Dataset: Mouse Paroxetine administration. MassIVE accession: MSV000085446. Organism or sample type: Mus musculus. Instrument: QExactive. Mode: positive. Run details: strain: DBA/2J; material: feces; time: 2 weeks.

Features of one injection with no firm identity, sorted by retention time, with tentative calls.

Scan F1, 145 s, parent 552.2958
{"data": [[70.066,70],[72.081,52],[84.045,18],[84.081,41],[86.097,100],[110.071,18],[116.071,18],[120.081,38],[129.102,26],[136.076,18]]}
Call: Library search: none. No formula scored well. By mass alone: 116.071 C5H10NO2+, 86.097 C5H12N+, 84.081 C5H10N+, 84.045 C4H6NO+, 72.081 C4H10N+, 70.066 C4H8N+. Commonly read as 86.097 (leucine or isoleucine immonium), 84.081 (lysine or pipecolate immonium), 84.045 (glutamate or glutamine fragment), though other structures fit.

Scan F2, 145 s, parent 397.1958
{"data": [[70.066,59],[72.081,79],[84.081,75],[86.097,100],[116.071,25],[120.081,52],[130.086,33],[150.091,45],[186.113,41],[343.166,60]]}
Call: C19H29N2O7+; most likely C19H28N2O7 as [M+H]+. No structure assigned. Confidence 0.89.
Assigned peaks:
  70.066 C4H8N+
  72.081 C4H10N+
  84.081 C5H10N+
  86.097 C5H12N+
  116.071 C5H10NO2+
  130.086 C6H12NO2+
  150.091 C9H12NO+
  186.113 C9H16NO3+
  343.166 C19H23N2O4+ loss of 3 H2O

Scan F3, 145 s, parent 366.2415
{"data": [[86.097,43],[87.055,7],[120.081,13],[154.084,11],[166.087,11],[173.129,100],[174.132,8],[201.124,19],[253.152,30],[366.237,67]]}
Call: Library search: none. No formula scored well. By mass alone: 87.055 C3H7N2O+, 86.097 C5H12N+. Commonly read as 86.097 (leucine or isoleucine immonium), though other structures fit.

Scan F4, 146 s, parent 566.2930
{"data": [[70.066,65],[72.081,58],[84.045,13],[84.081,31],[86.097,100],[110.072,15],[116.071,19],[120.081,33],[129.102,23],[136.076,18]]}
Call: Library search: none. No formula scored well. By mass alone: 116.071 C5H10NO2+, 86.097 C5H12N+, 84.081 C5H10N+, 84.045 C4H6NO+, 72.081 C4H10N+, 70.066 C4H8N+. Commonly read as 86.097 (leucine or isoleucine immonium), 84.081 (lysine or pipecolate immonium), 70.066 (proline immonium), though other structures fit.

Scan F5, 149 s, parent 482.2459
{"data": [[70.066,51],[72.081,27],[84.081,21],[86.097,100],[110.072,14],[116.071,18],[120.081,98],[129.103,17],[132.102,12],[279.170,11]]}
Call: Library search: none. No formula scored well. By mass alone: 116.071 C5H10NO2+, 86.097 C5H12N+, 84.081 C5H10N+, 72.081 C4H10N+, 70.066 C4H8N+. Commonly read as 86.097 (leucine or isoleucine immonium), 84.081 (lysine or pipecolate immonium), 70.066 (proline immonium), though other structures fit.

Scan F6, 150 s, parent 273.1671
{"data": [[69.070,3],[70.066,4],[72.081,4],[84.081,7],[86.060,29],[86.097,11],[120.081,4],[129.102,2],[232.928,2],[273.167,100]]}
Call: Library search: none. No formula scored well. By mass alone: 86.097 C5H12N+, 86.060 C4H8NO+, 84.081 C5H10N+, 72.081 C4H10N+, 70.066 C4H8N+, 69.070 C5H9+. Commonly read as 86.097 (leucine or isoleucine immonium), 84.081 (lysine or pipecolate immonium), though other structures fit.

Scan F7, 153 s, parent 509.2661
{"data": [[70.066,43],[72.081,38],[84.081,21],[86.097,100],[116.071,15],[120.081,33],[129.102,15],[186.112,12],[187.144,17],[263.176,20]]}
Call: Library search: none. No formula scored well. By mass alone: 116.071 C5H10NO2+, 86.097 C5H12N+, 84.081 C5H10N+, 72.081 C4H10N+, 70.066 C4H8N+. Commonly read as 84.081 (lysine or pipecolate immonium), 70.066 (proline immonium), though other structures fit.

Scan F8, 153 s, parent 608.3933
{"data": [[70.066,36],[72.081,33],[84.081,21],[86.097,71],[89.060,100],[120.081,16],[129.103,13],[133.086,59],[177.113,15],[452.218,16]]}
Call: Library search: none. No formula scored well. By mass alone: 89.060 C4H9O2+, 86.097 C5H12N+, 84.081 C5H10N+, 72.081 C4H10N+, 70.066 C4H8N+. Commonly read as 89.060 (polyethylene glycol unit), 86.097 (leucine or isoleucine immonium), 84.081 (lysine or pipecolate immonium), though other structures fit.

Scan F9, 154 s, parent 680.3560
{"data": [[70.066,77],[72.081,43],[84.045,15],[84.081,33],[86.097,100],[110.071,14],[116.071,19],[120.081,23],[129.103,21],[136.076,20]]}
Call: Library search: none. No formula scored well. By mass alone: 116.071 C5H10NO2+, 86.097 C5H12N+, 84.081 C5H10N+, 84.045 C4H6NO+, 72.081 C4H10N+, 70.066 C4H8N+. Commonly read as 86.097 (leucine or isoleucine immonium), 84.081 (lysine or pipecolate immonium), 70.066 (proline immonium), though other structures fit.

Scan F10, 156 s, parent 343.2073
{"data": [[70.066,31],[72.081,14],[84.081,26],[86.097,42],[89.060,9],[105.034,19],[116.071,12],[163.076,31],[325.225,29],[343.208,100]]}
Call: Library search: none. No formula scored well. By mass alone: 116.071 C5H10NO2+, 89.060 C4H9O2+, 86.097 C5H12N+, 84.081 C5H10N+, 72.081 C4H10N+, 70.066 C4H8N+. Commonly read as 89.060 (polyethylene glycol unit), 86.097 (leucine or isoleucine immonium), 84.081 (lysine or pipecolate immonium), though other structures fit.

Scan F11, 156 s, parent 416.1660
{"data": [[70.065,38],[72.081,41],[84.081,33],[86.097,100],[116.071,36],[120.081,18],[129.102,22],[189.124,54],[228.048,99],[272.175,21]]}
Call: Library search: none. Ranked ion formulas (unconfirmed): C17H26N3O9+ 0.20. By mass alone: 116.071 C5H10NO2+, 86.097 C5H12N+, 84.081 C5H10N+, 72.081 C4H10N+, 70.065 C4H8N+. Commonly read as 86.097 (leucine or isoleucine immonium), 84.081 (lysine or pipecolate immonium), 70.065 (proline immonium), though other structures fit.

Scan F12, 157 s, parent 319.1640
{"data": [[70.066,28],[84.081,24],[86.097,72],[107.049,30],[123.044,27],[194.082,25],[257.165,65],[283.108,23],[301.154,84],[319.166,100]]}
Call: Ion formula probably C17H23N2O4+. Another ion of the same compound would help confirm this. Confidence 0.75.
Assigned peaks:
  70.066 C4H8N+
  84.081 C5H10N+
  86.097 C5H12N+
  107.049 C7H7O+
  123.044 C7H7O2+ loss of C10H16N2O2
  194.082 C10H12NO3+ loss of C7H11NO
  257.165 C16H21N2O+ loss of CH2O3
  301.154 C17H21N2O3+ loss of H2O
  319.166 C17H23N2O4+ precursor

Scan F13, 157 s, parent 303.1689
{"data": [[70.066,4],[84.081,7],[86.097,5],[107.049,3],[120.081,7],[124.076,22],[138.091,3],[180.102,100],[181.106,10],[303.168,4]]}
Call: Ion formula probably C17H23N2O3+. Confidence 0.53.
Assigned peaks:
  70.066 C4H8N+
  84.081 C5H10N+
  86.097 C5H12N+
  124.076 C7H10NO+ loss of C10H13NO2
  180.102 C10H14NO2+ loss of C7H9NO
  303.168 C17H23N2O3+ precursor

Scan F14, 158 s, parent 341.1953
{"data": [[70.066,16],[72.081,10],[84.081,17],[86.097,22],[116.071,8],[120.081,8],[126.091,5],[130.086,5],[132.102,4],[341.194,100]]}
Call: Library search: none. No formula scored well. By mass alone: 116.071 C5H10NO2+, 86.097 C5H12N+, 84.081 C5H10N+, 72.081 C4H10N+, 70.066 C4H8N+. Commonly read as 86.097 (leucine or isoleucine immonium), 84.081 (lysine or pipecolate immonium), 70.066 (proline immonium), though other structures fit.

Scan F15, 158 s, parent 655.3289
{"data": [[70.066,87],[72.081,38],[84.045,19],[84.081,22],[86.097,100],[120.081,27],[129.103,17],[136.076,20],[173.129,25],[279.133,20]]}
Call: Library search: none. No formula scored well. By mass alone: 86.097 C5H12N+, 84.081 C5H10N+, 84.045 C4H6NO+, 72.081 C4H10N+, 70.066 C4H8N+. Commonly read as 86.097 (leucine or isoleucine immonium), 84.081 (lysine or pipecolate immonium), 84.045 (glutamate or glutamine fragment), though other structures fit.
